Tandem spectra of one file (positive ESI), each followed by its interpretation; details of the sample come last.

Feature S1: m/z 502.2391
- Major (>33%): 236.1733 [C13H22N3O+],254.1853
- Moderate (8-33%): 95.0582 [C5H7N2+],112.0838 [C5H10N3+],218.1622 [C13H20N3+],237.1764,255.1890
- Minor (<8%): 113.0887,163.0402,427.1276
Best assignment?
Tentative composition C22H36N3O10+. Elutes at 3.2 min.

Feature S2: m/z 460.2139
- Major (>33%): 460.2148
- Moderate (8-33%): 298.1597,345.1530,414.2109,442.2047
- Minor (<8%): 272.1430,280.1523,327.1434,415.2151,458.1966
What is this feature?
Neutral losses: C6H10O5 to 298.1597, C6H12O6 to 280.1523. Elutes at 3.1 min.

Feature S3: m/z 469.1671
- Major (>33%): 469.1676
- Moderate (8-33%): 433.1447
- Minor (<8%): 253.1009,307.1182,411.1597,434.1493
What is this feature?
[M+Na]+ of C20H30O11; a weak lead is COc1cc(C=CCO)cc(OC)c1OC(CO)COC1OC(CO)C(O)C(O)C1O or something close to it. Class: Organooxygen compounds. This scan alone may not settle the call. Elutes at 3.2 min.
Candidates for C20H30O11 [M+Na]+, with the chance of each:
COc1cc(C=CCO)cc(OC)c1OC(CO)COC1OC(CO)C(O)C(O)C1O (53%)
something else (47%)

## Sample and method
Source given for the study: food metagenome
Acquired on: maXis
Sample: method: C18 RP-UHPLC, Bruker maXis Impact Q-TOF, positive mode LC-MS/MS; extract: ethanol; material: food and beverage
Project: Global Foodomics dataset 3500
Keywords: food
MassIVE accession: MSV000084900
